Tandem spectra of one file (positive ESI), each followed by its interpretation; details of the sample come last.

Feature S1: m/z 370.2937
m=81.0651 i=14
m=97.9937 i=16
m=123.0434 i=100 [C7H7O2+]
m=154.1196 i=33
m=199.0935 i=30
m=203.2124 i=5
m=217.2040 i=9
m=243.2697 i=6
m=311.3574 i=8
m=339.2635 i=8
Assignment: Tentative composition C21H40NO4+. (p = 0.80). Retention time: 856 s.

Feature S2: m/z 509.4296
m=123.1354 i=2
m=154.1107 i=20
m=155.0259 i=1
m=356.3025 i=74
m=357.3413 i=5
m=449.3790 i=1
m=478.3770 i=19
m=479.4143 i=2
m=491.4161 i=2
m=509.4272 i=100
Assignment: Ranked ion formulas (unconfirmed): C30H57N2O4+ (46% of fragment height). If right, neutral C30H56N2O4, [M+H]+. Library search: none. Retention time: 931 s.

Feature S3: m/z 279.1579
m=149.0231 i=100 [C8H5O3+]
m=162.0623 i=1
m=219.0593 i=2
m=220.9711 i=4
Assignment: C16H23O4+; most likely C16H22O4 as [M+H]+. No structure assigned. Class: Benzene and substituted derivatives. (p = 0.77). Retention time: 856 s.
Candidates for C16H22O4 [M+H]+, with the chance of each: Dibutyl phthalate, CCCCOC(=O)c1ccccc1C(=O)OCCCC, p=27% | Diisobutyl phthalate, CC(C)COC(=O)c1ccccc1C(=O)OCC(C)C, p=8% | Octyl hydrogen phthalate, CCCCCCCCOC(=O)c1ccccc1C(=O)O, p=7% | none of these, p=58%

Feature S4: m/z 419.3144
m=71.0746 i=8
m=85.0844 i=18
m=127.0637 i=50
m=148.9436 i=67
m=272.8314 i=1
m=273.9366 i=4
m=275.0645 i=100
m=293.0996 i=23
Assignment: Tentative composition C26H43O4+. A better scan would help confirm this. Some main peaks are unassigned, so the spectrum may be mixed. Retention time: 865 s.

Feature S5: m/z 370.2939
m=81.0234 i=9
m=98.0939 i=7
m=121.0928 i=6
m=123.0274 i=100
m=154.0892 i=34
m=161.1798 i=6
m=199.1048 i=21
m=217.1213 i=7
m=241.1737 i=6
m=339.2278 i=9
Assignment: Tentative composition C21H40NO4+. A better scan would help confirm this. Some main peaks are unassigned, so the spectrum may be mixed. Retention time: 838 s.

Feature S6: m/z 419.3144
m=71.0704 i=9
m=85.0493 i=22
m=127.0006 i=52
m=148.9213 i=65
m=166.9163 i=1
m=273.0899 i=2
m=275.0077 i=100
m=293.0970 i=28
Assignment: The ion is C26H43O4+. A better scan would help confirm this. Some main peaks are unassigned, so the spectrum may be mixed. Retention time: 875 s.

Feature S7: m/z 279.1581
m=105.0951 i=2
m=133.1244 i=1
m=149.0230 i=100 [C8H5O3+]
m=220.9698 i=2
m=253.2430 i=2
m=263.9073 i=2
Assignment: C16H23O4+; most likely C16H22O4 as [M+H]+. No structure assigned. Class: Benzene and substituted derivatives. (p = 0.89). Retention time: 926 s.
Candidates for C16H22O4 [M+H]+, with the chance of each: Diisobutyl phthalate, CC(C)COC(=O)c1ccccc1C(=O)OCC(C)C, p=29% | Dibutyl phthalate, CCCCOC(=O)c1ccccc1C(=O)OCCCC, p=8% | Octyl hydrogen phthalate, CCCCCCCCOC(=O)c1ccccc1C(=O)O, p=6% | none of these, p=57%

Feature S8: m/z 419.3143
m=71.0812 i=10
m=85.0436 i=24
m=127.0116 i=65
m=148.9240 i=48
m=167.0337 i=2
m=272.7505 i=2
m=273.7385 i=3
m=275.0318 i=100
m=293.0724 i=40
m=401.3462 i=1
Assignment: Tentative composition C26H43O4+. A better scan would help confirm this. Some main peaks are unassigned, so the spectrum may be mixed. Retention time: 914 s.

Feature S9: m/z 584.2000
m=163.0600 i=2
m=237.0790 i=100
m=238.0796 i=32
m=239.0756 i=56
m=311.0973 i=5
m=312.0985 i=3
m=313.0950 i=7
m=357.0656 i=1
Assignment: Ranked ion formulas (unconfirmed): C27H35N3NaO8S+ (100% of fragment height). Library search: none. Retention time: 844 s.

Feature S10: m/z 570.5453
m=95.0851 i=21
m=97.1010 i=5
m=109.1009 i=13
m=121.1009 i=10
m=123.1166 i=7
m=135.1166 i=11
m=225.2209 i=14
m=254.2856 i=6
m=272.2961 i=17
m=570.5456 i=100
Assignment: Small ions: 135.1166 C10H15+, 123.1166 C9H15+, 121.1009 C9H13+, 109.1009 C8H13+, 97.1010 C7H13+, 95.0851 C7H11+. Formula: undetermined. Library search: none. Retention time: 910 s.

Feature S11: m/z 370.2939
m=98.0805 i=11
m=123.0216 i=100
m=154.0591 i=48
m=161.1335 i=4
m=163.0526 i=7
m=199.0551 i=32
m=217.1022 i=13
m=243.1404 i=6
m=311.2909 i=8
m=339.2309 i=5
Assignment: Tentative composition C21H40NO4+. A better scan would help confirm this. Retention time: 905 s.

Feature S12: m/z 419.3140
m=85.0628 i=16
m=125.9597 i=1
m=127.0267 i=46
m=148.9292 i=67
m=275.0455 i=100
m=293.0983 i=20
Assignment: The ion is C26H43O4+. A better scan would help confirm this. Some main peaks are unassigned, so the spectrum may be mixed. Retention time: 846 s.

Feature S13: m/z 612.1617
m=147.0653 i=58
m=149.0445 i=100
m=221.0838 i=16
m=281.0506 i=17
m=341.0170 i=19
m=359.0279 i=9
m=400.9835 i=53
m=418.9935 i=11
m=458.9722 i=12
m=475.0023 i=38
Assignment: Reads as siloxane background ion. (p = 0.95). Retention time: 829 s.

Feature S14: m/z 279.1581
m=95.0844 i=2
m=123.1170 i=1
m=128.9599 i=1
m=149.0230 i=100 [C8H5O3+]
m=220.9704 i=3
m=236.1816 i=2
Assignment: Tentatively Dibutyl phthalate, CCCCOC(=O)c1ccccc1C(=O)OCCCC or a related isomer (C16H22O4, [M+H]+). Class: Benzene and substituted derivatives. (p = 0.52). Retention time: 886 s.
Candidates for C16H22O4 [M+H]+, with the chance of each: Dibutyl phthalate, CCCCOC(=O)c1ccccc1C(=O)OCCCC, p=52% | Diisobutyl phthalate, CC(C)COC(=O)c1ccccc1C(=O)OCC(C)C, p=7% | MEHP, CCCCC(CC)COC(=O)c1ccccc1C(=O)O, p=5% | none of these, p=36%

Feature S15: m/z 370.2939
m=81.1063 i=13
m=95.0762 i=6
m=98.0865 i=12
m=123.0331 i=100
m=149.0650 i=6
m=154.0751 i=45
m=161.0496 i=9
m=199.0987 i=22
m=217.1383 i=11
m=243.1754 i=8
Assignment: Tentative composition C21H40NO4+. A better scan would help confirm this. Some main peaks are unassigned, so the spectrum may be mixed. Retention time: 925 s.

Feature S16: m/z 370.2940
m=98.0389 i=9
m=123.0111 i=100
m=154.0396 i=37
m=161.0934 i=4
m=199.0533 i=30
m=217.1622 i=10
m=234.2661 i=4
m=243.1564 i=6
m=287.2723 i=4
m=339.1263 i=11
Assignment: Tentative composition C21H40NO4+. A better scan would help confirm this. Some main peaks are unassigned, so the spectrum may be mixed. Retention time: 866 s.

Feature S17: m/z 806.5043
m=152.0065 i=5 [C3H3N3NaO3+]
m=219.1740 i=4 [C15H23O+]
m=241.1559 i=4 [C15H22NaO+]
m=370.1733 i=20 [C18H25N3NaO4+]
m=588.3403 i=15
m=806.5063 i=100 [C48H69N3NaO6+ precursor]
Assignment: Tentatively CC(C)Cc1cc(Cn2c(=O)n(Cc3cc(CC(C)C)c(O)c(C(C)(C)C)c3)c(=O)n(Cc3cc(CC(C)C)c(O)c(C(C)(C)C)c3)c2=O)cc(C(C)(C)C)c1O or a related isomer (C48H69N3O6, [M+Na]+). Class: Benzene and substituted derivatives. (p = 0.51). Retention time: 850 s.
Candidates for C48H69N3O6 [M+Na]+, with the chance of each: Irganox 3114, CC(C)(C)c1cc(Cn2c(=O)n(Cc3cc(C(C)(C)C)c(O)c(C(C)(C)C)c3)c(=O)n(Cc3cc(C(C)(C)C)c(O)c(C(C)(C)C)c3)c2=O)cc(C(C)(C)C)c1O, p=30% | CC(C)Cc1cc(Cn2c(=O)n(Cc3cc(CC(C)C)c(O)c(C(C)(C)C)c3)c(=O)n(Cc3cc(CC(C)C)c(O)c(C(C)(C)C)c3)c2=O)cc(C(C)(C)C)c1O, p=3% | none of these, p=67%

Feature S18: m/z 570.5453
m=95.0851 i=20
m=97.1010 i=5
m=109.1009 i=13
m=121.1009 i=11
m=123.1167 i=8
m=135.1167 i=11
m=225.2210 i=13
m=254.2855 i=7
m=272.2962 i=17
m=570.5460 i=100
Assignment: Small ions: 135.1167 C10H15+, 123.1167 C9H15+, 121.1009 C9H13+, 109.1009 C8H13+, 97.1010 C7H13+, 95.0851 C7H11+. Formula: undetermined. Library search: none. Retention time: 917 s.

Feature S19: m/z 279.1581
m=149.0231 i=100 [C8H5O3+]
m=169.2198 i=2
m=201.1730 i=2
m=245.0078 i=2
Assignment: C16H23O4+; most likely C16H22O4 as [M+H]+. No structure assigned. (p = 0.77). Retention time: 905 s.
Candidates for C16H22O4 [M+H]+, with the chance of each: Dibutyl phthalate, CCCCOC(=O)c1ccccc1C(=O)OCCCC, p=27% | Diisobutyl phthalate, CC(C)COC(=O)c1ccccc1C(=O)OCC(C)C, p=6% | Octyl hydrogen phthalate, CCCCCCCCOC(=O)c1ccccc1C(=O)O, p=6% | none of these, p=61%

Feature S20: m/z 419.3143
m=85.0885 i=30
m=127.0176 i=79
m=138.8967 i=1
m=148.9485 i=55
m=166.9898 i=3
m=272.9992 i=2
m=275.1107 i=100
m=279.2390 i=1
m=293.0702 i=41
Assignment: Tentative composition C26H43O4+. A better scan would help confirm this. Some main peaks are unassigned, so the spectrum may be mixed. Retention time: 904 s.

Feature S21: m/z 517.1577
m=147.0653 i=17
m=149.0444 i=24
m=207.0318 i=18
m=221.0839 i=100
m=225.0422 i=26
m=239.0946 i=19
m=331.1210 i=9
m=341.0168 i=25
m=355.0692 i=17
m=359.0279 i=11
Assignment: Reads as siloxane background ion. (p = 0.95). Retention time: 921 s.

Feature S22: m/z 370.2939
m=81.1120 i=10
m=94.9559 i=7
m=98.0218 i=8
m=123.0793 i=100 [C8H11O+]
m=154.0519 i=36
m=199.1044 i=28
m=217.0268 i=8
m=260.3134 i=6
m=311.2273 i=5
m=339.2372 i=10
Assignment: Tentative composition C21H40NO4+. (p = 0.78). Retention time: 886 s.

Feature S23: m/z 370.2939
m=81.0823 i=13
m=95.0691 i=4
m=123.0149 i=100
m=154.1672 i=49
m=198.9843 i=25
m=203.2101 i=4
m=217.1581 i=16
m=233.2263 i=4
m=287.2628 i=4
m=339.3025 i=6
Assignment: Tentative composition C21H40NO4+. A better scan would help confirm this. Some main peaks are unassigned, so the spectrum may be mixed. Retention time: 914 s.

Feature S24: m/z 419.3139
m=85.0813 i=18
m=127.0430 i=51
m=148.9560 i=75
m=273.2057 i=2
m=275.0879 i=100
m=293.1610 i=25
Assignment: Tentative composition C26H43O4+. A better scan would help confirm this. Some main peaks are unassigned, so the spectrum may be mixed. Retention time: 855 s.

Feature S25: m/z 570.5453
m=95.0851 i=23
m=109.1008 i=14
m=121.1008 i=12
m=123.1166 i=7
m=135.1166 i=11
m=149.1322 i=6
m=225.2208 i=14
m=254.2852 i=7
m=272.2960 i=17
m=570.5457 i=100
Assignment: Small ions: 149.1322 C11H17+, 135.1166 C10H15+, 123.1166 C9H15+, 121.1008 C9H13+, 109.1008 C8H13+, 95.0851 C7H11+. Formula: undetermined. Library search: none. Retention time: 927 s.

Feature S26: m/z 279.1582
m=98.0542 i=2
m=112.9425 i=1
m=141.8964 i=2
m=149.0232 i=100 [C8H5O3+]
m=185.1531 i=2
m=198.0282 i=2
m=205.0897 i=2
m=220.9704 i=4
m=248.0544 i=2
Assignment: Tentatively Dibutyl phthalate, CCCCOC(=O)c1ccccc1C(=O)OCCCC or a related isomer (C16H22O4, [M+H]+). (p = 0.66). Retention time: 866 s.
Candidates for C16H22O4 [M+H]+, with the chance of each: Dibutyl phthalate, CCCCOC(=O)c1ccccc1C(=O)OCCCC, p=48% | Octyl hydrogen phthalate, CCCCCCCCOC(=O)c1ccccc1C(=O)O, p=6% | Diisobutyl phthalate, CC(C)COC(=O)c1ccccc1C(=O)OCC(C)C, p=6% | Butyl isobutyl phthalate, CCCCOC(=O)c1ccccc1C(=O)OCC(C)C, p=3% | none of these, p=37%

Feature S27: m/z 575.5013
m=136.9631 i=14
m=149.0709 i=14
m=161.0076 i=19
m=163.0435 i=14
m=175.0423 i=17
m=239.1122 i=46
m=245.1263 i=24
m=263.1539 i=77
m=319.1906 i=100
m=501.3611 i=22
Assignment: The ion is C37H67O4+. A better scan would help confirm this. Some main peaks are unassigned, so the spectrum may be mixed. Retention time: 900 s.

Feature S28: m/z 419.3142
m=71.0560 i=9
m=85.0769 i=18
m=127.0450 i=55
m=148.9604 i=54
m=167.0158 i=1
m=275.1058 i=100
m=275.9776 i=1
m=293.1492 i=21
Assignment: The ion is C26H43O4+. A better scan would help confirm this. Some main peaks are unassigned, so the spectrum may be mixed. Retention time: 836 s.

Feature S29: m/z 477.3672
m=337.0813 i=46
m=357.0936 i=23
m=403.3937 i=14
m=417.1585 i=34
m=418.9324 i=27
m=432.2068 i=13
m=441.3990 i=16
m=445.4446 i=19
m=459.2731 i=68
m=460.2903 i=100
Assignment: Tentative composition C28H49N2O4+. A better scan would help confirm this. Some main peaks are unassigned, so the spectrum may be mixed. Retention time: 871 s.

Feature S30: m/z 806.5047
m=152.0067 i=7 [C3H3N3NaO3+]
m=219.1742 i=6 [C15H23O+]
m=241.1562 i=5 [C15H22NaO+]
m=370.1735 i=27
m=371.1765 i=3
m=588.3407 i=18
m=589.3433 i=4
m=806.5064 i=100 [C48H69N3NaO6+ precursor]
Assignment: Tentatively CC(C)Cc1cc(Cn2c(=O)n(Cc3cc(CC(C)C)c(O)c(C(C)(C)C)c3)c(=O)n(Cc3cc(CC(C)C)c(O)c(C(C)(C)C)c3)c2=O)cc(C(C)(C)C)c1O or a related isomer (C48H69N3O6, [M+Na]+). Class: Benzene and substituted derivatives. (p = 0.51). Retention time: 841 s.
Candidates for C48H69N3O6 [M+Na]+, with the chance of each: Irganox 3114, CC(C)(C)c1cc(Cn2c(=O)n(Cc3cc(C(C)(C)C)c(O)c(C(C)(C)C)c3)c(=O)n(Cc3cc(C(C)(C)C)c(O)c(C(C)(C)C)c3)c2=O)cc(C(C)(C)C)c1O, p=30% | CC(C)Cc1cc(Cn2c(=O)n(Cc3cc(CC(C)C)c(O)c(C(C)(C)C)c3)c(=O)n(Cc3cc(CC(C)C)c(O)c(C(C)(C)C)c3)c2=O)cc(C(C)(C)C)c1O, p=3% | none of these, p=67%

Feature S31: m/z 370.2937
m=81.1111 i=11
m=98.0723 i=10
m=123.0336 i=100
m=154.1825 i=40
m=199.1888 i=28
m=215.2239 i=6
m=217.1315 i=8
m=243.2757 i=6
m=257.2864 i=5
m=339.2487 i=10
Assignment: Tentative composition C21H40NO4+. A better scan would help confirm this. Some main peaks are unassigned, so the spectrum may be mixed. Retention time: 934 s.

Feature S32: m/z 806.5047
m=219.1093 i=1
m=241.0964 i=10 [C14H13N2O2+]
m=370.1535 i=60
m=588.2849 i=100
Assignment: C48H69N3NaO6+; most likely C48H69N3O6 as [M+Na]+. No structure assigned. Class: Benzene and substituted derivatives. A better scan would help confirm this. (p = 0.75). Retention time: 842 s.
Candidates for C48H69N3O6 [M+Na]+, with the chance of each: Irganox 3114, CC(C)(C)c1cc(Cn2c(=O)n(Cc3cc(C(C)(C)C)c(O)c(C(C)(C)C)c3)c(=O)n(Cc3cc(C(C)(C)C)c(O)c(C(C)(C)C)c3)c2=O)cc(C(C)(C)C)c1O, p=30% | none of these, p=70%

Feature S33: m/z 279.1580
m=110.0742 i=1
m=149.0231 i=100 [C8H5O3+]
Assignment: C16H23O4+; most likely C16H22O4 as [M+H]+. No structure assigned. A better scan would help confirm this. (p = 0.82). Retention time: 897 s.
Candidates for C16H22O4 [M+H]+, with the chance of each: Diisobutyl phthalate, CC(C)COC(=O)c1ccccc1C(=O)OCC(C)C, p=27% | Dibutyl phthalate, CCCCOC(=O)c1ccccc1C(=O)OCCCC, p=7% | Octyl hydrogen phthalate, CCCCCCCCOC(=O)c1ccccc1C(=O)O, p=5% | none of these, p=61%

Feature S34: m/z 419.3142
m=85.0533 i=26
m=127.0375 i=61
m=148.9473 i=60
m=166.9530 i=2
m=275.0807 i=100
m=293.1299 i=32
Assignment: Tentative composition C26H43O4+. A better scan would help confirm this. Some main peaks are unassigned, so the spectrum may be mixed. Retention time: 885 s.

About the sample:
Organism: Homo sapiens
Acquired on: LTQ Velos ETD
Method: LC-MS/MS lipidomics, positive mode
Clinical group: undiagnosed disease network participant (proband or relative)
Material: blood plasma
Project: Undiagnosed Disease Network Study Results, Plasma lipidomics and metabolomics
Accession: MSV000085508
